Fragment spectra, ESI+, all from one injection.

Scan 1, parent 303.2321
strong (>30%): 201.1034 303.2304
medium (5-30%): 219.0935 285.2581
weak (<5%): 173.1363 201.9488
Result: Ion formula C20H31O2+; adduct and structure open. This scan alone may not settle the call. Much of the strong signal is not assigned to this ion. Observed at 23.3 min.

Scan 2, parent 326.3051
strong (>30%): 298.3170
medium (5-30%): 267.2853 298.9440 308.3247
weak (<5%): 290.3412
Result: Ion formula C20H40NO2+; adduct and structure open. This scan alone may not settle the call. Much of the strong signal is not assigned to this ion. Observed at 24.1 min.

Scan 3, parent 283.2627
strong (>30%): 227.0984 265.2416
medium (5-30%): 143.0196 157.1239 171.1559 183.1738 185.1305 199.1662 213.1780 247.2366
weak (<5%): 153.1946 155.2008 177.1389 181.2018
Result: Ion formula probably C18H35O2+. Much of the strong signal is not assigned to this ion. Observed at 24.7 min.

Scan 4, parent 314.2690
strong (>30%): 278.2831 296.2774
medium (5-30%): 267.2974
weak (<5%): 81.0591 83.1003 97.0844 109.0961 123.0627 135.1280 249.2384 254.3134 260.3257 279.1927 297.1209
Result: Ion formula probably C18H36NO3+. Much of the strong signal is not assigned to this ion. Observed at 23.9 min.

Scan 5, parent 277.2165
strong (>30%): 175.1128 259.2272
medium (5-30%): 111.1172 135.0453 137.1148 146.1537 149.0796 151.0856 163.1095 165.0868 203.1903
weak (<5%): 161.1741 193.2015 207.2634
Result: Ion formula probably C18H29O2+. Observed at 23.7 min.
Assigned peaks: m/z 175.1128 C12H15O+ | m/z 111.1172 C8H15+

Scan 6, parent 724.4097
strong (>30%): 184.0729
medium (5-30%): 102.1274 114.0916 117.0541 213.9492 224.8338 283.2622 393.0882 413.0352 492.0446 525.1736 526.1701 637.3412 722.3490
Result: Small ions: 117.0541 C5H9O3+, 102.1274 C6H16N+. Observed at 24.2 min.

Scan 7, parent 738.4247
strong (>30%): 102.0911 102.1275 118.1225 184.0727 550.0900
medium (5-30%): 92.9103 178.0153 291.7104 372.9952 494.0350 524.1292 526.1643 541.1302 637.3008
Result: Small ions: 118.1225 C6H16NO+, 102.1275 C6H16N+. Observed at 24.4 min.

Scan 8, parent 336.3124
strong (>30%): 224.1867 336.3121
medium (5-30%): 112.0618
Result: Tentatively CC(C)(C)CC(C)(C)Nc1ncnc(NC(C)(C)CC(C)(C)C)n1 (C19H37N5, [M+H]+). Observed at 24.1 min.
Chance of each structure for C19H37N5 [M+H]+: 0.51 CC(C)(C)CC(C)(C)Nc1ncnc(NC(C)(C)CC(C)(C)C)n1 | 0.06 2-N,4-N-bis(2-ethylhexyl)-1,3,5-triazine-2,4-diamine, CCCCC(CC)CNc1ncnc(NCC(CC)CCCC)n1 | 0.03 CCC(C)(C)C(C)(C)Nc1ncnc(NC(C)(C)C(C)(C)CC)n1 | 0.40 something else
Assigned peaks: m/z 336.3121 C19H38N5+ precursor | m/z 224.1867 C11H22N5+

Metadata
Organism: Homo sapiens
Mass spectrometer: LTQ Orbitrap Velos
Preparation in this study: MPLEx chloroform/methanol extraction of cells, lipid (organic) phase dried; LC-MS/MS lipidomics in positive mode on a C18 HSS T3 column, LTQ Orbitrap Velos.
Treatment: mock infection (control)
Method: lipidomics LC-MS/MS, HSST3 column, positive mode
Material: primary lung fibroblasts
Time: 36 h
Data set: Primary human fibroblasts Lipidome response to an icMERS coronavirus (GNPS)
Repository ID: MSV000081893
